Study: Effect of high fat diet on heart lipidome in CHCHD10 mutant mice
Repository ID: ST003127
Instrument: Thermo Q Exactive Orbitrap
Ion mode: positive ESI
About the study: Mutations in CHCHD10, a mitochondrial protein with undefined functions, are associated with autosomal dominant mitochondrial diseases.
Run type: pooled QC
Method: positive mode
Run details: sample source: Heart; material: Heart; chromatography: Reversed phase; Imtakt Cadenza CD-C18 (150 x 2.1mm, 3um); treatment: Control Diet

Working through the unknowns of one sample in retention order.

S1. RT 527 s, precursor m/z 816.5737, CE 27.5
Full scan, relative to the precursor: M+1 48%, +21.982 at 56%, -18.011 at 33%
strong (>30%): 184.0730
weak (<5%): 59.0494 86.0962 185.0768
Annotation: Probably PC 36:3;O2, C44H82NO10P, as [M+H]+. Estimated probability 0.74.

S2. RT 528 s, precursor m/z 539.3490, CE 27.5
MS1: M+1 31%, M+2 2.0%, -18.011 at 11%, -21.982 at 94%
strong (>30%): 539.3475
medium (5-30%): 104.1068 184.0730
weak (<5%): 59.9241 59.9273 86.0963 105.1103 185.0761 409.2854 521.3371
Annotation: Fragments with one fitting formula: 104.1068 C5H14NO+, 86.0963 C5H12N+. No confident formula. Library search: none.

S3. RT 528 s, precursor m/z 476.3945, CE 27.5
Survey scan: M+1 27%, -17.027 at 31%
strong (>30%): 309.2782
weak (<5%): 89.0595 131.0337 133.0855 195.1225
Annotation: Ion C26H54NO6+, likely [M+NH4]+ of C26H50O6; structure open. Some main peaks are unassigned, so the spectrum may be mixed.

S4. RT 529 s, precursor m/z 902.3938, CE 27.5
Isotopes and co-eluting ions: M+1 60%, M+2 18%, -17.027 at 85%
strong (>30%): 119.0853 [C9H11+]
medium (5-30%): 91.0543 [C7H7+] 184.0733 649.2095 [C35H39O8P2+] 689.2389 807.3163 885.3591
weak (<5%): 65.9538 69.9379 245.2121 376.4268 410.8926
Annotation: Best ion formula, uncertain: C53H62NO8P2+. Estimated probability 0.45.

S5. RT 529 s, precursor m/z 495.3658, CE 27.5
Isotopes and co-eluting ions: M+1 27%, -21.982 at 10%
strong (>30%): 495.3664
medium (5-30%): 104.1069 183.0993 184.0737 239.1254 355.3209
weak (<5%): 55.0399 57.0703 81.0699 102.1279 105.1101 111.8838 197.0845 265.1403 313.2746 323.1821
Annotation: Fragments with one fitting formula: 104.1069 C5H14NO+, 102.1279 C6H16N+, 81.0699 C6H9+, 57.0703 C4H9+. No confident formula. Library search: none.

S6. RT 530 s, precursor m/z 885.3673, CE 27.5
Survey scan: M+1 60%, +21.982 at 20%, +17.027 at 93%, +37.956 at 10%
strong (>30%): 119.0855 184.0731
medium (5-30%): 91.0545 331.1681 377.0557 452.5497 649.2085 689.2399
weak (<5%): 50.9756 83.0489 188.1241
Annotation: Fragments with one fitting formula: 119.0855 C9H11+, 91.0545 C7H7+. No confident formula. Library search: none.

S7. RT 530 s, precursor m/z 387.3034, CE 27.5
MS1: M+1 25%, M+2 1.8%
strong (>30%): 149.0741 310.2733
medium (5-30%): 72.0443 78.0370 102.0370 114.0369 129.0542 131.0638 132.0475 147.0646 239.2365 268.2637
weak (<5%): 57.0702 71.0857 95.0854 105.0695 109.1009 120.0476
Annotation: Fragments with one fitting formula: 129.0542 C6H9O3+, 72.0443 C3H6NO+. Tentative formulas, best first: C21H43N2O2S+ (score 0.11, explains 88%). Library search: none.

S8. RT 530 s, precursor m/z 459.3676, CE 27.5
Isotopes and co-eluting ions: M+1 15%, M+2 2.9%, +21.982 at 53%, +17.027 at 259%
strong (>30%): 309.2779 [C20H37O2+]
medium (5-30%): 74.0963
weak (<5%): 69.0700 81.0697 89.0594 95.0856 393.0621
Annotation: Tentatively the lipid FA 18:1 ester of tetraethylene glycol (C26H50O6, [M+H]+). Estimated probability 0.53.
